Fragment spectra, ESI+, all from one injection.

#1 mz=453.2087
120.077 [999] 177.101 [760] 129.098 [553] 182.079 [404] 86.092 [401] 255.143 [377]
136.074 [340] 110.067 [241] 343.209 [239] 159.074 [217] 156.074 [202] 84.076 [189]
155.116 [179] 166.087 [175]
Low-mass fragments fit 166.087 C9H12NO2+. No confident formula. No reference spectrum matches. Observed at 184 s.

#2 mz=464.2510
155.079 [999] [C5H9N5O+•] 127.083 [631] 213.122 [437] [C10H17N2O3+] 310.176 [383] [C15H24N3O4+] 110.068 [349] 252.136 [187]
70.059 [164] 86.092 [138] 311.178 [132] 195.110 [115] 156.081 [99] 214.123 [80]
255.146 [79] 126.050 [70]
[M+H]+ of C22H33N5O6; a weak lead is NCC(=O)N1CCCC1C(=O)N1CCCC1C(=O)N1CCCC1C(=O)N1CCCC1C(=O)O or something close to it. Observed at 95 s.
Structure candidates for C22H33N5O6 [M+H]+, most likely first: NCC(=O)N1CCCC1C(=O)N1CCCC1C(=O)N1CCCC1C(=O)N1CCCC1C(=O)O, p=69% | other, p=31%

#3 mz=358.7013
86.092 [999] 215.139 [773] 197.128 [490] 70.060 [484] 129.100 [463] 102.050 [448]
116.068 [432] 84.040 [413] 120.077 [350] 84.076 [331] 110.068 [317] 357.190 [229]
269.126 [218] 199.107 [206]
No confident formula. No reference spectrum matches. Observed at 185 s.

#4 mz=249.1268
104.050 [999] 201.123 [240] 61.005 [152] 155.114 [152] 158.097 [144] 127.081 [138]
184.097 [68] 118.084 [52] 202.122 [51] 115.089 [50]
No confident formula. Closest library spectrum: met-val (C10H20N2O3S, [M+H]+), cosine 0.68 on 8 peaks; too weak to name it. Observed at 80 s.

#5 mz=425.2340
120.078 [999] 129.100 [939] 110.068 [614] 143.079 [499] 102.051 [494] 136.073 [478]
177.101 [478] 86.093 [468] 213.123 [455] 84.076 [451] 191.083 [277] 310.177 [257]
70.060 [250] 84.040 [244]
No confident formula. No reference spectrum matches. Observed at 185 s.

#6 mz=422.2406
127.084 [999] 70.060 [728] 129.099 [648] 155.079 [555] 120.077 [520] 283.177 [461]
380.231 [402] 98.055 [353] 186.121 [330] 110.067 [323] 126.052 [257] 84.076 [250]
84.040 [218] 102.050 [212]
C20H32N5O5+; most likely C20H31N5O5 as [M+H]+. No structure assigned. Observed at 179 s.

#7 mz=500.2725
129.099 [999] 84.077 [440] 240.135 [426] 369.180 [374] [C21H25N2O4+] 110.068 [281] 187.070 [265] [C7H11N2O4+]
244.092 [254] [C9H14N3O5+] 243.134 [253] [C11H19N2O4+] 86.091 [235] 197.127 [210] [C8H15N5O+•] 159.074 [190] 70.060 [179]
222.124 [174] 286.138 [165] [C12H20N3O5+]
Best ion formula, uncertain: C22H38N5O8+. This scan alone may not settle the call. Observed at 181 s.

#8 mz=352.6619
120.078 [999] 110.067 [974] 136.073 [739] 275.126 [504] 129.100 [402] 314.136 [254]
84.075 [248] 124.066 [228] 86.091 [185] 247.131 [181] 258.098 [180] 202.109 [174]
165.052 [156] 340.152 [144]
No confident formula. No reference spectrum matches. Observed at 183 s.

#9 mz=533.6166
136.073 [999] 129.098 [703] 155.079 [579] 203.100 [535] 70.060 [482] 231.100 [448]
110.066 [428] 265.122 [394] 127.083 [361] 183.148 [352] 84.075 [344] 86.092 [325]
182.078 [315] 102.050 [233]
No confident formula. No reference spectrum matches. Observed at 184 s.

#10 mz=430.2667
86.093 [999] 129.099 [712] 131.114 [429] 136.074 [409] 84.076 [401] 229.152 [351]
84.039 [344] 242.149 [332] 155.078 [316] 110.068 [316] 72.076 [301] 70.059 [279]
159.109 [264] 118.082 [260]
Best ion formula, uncertain: C19H36N5O6+. Observed at 184 s.

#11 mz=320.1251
159.089 [999] 116.067 [738] 144.078 [340] 132.078 [258] 86.091 [220] 161.090 [216]
170.058 [212] [C8H10O4+•] 143.076 [167] 130.063 [158] 160.094 [108] 132.096 [102] 98.056 [87]
74.054 [85] 233.149 [82]
[M+H]+ of C15H17N3O5; a weak lead is Tryptophyl-Aspartate, NC(Cc1c[nH]c2ccccc12)C(=O)NC(CC(=O)O)C(=O)O or something close to it. Likely class: Carboxylic acids and derivatives. Observed at 88 s.
Structure candidates for C15H17N3O5 [M+H]+, most likely first: Tryptophyl-Aspartate, NC(Cc1c[nH]c2ccccc12)C(=O)NC(CC(=O)O)C(=O)O, p=64% | other, p=36%

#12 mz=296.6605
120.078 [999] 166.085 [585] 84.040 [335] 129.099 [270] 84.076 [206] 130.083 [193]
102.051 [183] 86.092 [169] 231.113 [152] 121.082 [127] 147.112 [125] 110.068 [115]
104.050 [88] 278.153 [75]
No confident formula. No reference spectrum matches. Observed at 94 s.

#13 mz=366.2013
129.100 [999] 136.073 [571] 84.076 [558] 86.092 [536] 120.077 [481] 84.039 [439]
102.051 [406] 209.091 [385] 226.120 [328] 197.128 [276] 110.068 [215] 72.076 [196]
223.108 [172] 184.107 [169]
No confident formula. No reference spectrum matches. Observed at 178 s.

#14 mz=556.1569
136.059 [999] 129.099 [176] 110.068 [132] 81.030 [103] 137.061 [89] 84.075 [74]
244.126 [73] 159.079 [72] 147.075 [70] [C5H11N2O3+] 126.090 [69] 86.091 [62] 127.086 [60] [C6H11N2O+]
113.068 [57] 240.139 [53] [C16H18NO+]
Best ion formula, uncertain: C20H27N7O10P+. Observed at 171 s.
Structure candidates for C20H26N7O10P [M+H]+, most likely first: Cc1cn(C2CC(OP(=O)(O)OCC3OC(n4cnc5c(N)ncnc54)CC3O)C(CO)O2)c(=O)[nH]c1=O, p=50% | other, p=50%

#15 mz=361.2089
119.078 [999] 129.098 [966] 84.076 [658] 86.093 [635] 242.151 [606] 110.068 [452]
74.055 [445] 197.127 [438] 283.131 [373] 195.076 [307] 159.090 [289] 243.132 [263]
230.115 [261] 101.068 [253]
Best ion formula, uncertain: C15H29N4O6+. Observed at 94 s.

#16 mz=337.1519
120.078 [999] 177.101 [333] 166.085 [127] [C7H10N4O+•] 121.081 [88] 133.059 [42] 290.117 [41]
110.069 [40] 178.103 [40] 205.096 [38] 129.100 [34] 115.046 [34] 223.107 [32]
84.074 [24] 103.051 [24]
C15H21N4O5+; most likely C15H20N4O5 as [M+H]+. No structure assigned. This scan alone may not settle the call. Observed at 93 s.

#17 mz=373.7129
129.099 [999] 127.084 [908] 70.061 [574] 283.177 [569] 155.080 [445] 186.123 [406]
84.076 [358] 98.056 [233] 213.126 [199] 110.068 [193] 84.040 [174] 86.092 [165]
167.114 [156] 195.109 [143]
No confident formula. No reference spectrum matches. Observed at 169 s.

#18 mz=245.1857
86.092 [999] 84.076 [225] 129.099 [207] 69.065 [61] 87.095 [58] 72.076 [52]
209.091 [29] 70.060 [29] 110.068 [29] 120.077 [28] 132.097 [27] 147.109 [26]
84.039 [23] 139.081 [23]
Best ion formula, uncertain: C12H25N2O3+. This scan alone may not settle the call. Some main peaks are unassigned, so the spectrum may be mixed. Observed at 178 s.

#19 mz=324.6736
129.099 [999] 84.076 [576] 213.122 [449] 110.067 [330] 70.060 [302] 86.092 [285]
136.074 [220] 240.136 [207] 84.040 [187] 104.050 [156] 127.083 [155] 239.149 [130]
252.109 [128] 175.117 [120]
Low-mass fragments fit 104.050 C7H6N+. No confident formula. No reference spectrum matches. Observed at 175 s.

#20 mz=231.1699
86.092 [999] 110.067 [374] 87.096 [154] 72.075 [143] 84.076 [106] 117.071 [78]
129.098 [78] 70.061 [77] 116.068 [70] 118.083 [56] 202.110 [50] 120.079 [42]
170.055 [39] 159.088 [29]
C11H23N2O3+; most likely C11H22N2O3 as [M+H]+. No structure assigned. Some main peaks are unassigned, so the spectrum may be mixed. Observed at 95 s.

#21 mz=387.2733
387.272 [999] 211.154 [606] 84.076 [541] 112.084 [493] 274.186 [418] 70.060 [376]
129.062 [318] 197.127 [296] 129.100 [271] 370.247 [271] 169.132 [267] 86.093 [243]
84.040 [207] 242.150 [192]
Best ion formula, uncertain: C17H35N6O4+. Observed at 94 s.

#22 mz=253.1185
120.077 [999] 166.085 [420] 121.080 [132] 207.112 [69] [C11H15N2O2+ (CH2O2 lost)] 167.087 [68] 131.046 [42]
149.057 [33] 103.051 [30] 162.089 [29] 107.046 [21]
[M+H]+ of C12H16N2O4; a weak lead is Ser-phe, NC(CO)C(=O)NC(Cc1ccccc1)C(=O)O or something close to it. Likely class: Carboxylic acids and derivatives. Observed at 87 s.
Structure candidates for C12H16N2O4 [M+H]+, most likely first: Ser-phe, NC(CO)C(=O)NC(Cc1ccccc1)C(=O)O, p=68% | other, p=32%

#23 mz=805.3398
129.099 [999] 805.340 [624] [C32H53N8O14S+ precursor] 433.177 [462] 244.129 [332] 226.118 [313] [C10H16N3O3+] 213.086 [242] [C9H13N2O4+]
344.128 [205] 373.172 [149] 355.162 [142] 470.223 [132] 585.251 [127] 130.100 [92]
84.075 [88] 716.287 [72] [C29H46N7O12S+ (C3H7NO2 lost)]
Best ion formula, uncertain: C32H53N8O14S+. Observed at 184 s.

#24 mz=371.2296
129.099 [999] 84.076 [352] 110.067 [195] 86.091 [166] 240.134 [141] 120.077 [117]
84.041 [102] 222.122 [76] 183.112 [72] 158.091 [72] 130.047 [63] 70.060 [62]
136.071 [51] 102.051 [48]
Best ion formula, uncertain: C17H31N4O5+. This spectrum alone may not be enough to confirm it. Observed at 181 s.

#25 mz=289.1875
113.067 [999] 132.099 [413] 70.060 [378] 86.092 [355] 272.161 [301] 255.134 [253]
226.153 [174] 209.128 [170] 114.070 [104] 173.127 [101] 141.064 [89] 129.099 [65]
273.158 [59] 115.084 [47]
Best ion formula, uncertain: C12H25N4O4+. Observed at 70 s.

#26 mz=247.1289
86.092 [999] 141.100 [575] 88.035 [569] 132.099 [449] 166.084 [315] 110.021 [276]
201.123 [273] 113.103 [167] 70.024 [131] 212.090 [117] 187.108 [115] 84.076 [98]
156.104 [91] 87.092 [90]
Ion formula C10H19N2O5+; adduct and structure open. This scan alone may not settle the call. Observed at 65 s.

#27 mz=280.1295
200.070 [999] [C12H10NO2+ (CH8N2O2 lost)] 175.085 [606] 120.077 [440] 91.050 [228] [C2H7N2O2+] 221.092 [217] [C11H13N2O3+ (C2H5NO lost)] 182.059 [210] [C12H8NO+ (CH10N2O3 lost)]
103.049 [169] [C3H7N2O2+] 172.074 [151] 246.074 [104] 131.047 [103] [C7H5N3+•] 136.073 [101] 157.062 [98]
130.062 [91] [C4H8N3O2+] 201.074 [90]
[M+H]+ of C13H17N3O4; probably asparaginyl-phenylalanine, NC(=O)CC(N)C(=O)NC(Cc1ccccc1)C(=O)O or a near isomer. Likely class: Carboxylic acids and derivatives. Observed at 90 s.
Structure candidates for C13H17N3O4 [M+H]+, most likely first: asparaginyl-phenylalanine, NC(=O)CC(N)C(=O)NC(Cc1ccccc1)C(=O)O, p=46% | other, p=54%

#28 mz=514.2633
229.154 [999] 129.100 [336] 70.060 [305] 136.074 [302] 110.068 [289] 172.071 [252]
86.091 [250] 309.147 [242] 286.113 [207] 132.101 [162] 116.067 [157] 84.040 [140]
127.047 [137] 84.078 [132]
No confident formula. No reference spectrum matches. Observed at 183 s.

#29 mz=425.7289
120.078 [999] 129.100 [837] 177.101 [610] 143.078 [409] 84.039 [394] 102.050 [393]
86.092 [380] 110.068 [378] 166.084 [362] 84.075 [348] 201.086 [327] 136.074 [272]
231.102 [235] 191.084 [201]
No confident formula. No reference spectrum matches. Observed at 184 s.

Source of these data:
Species: Homo sapiens
Acquired on: maXis
Method: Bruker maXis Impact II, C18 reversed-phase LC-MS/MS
Material: sputum
Extract: ethyl acetate and methanol
Clinical group: cystic fibrosis
Data set: Longitudinal CF Sputum Samples
Tags: Cystic Fibrosis
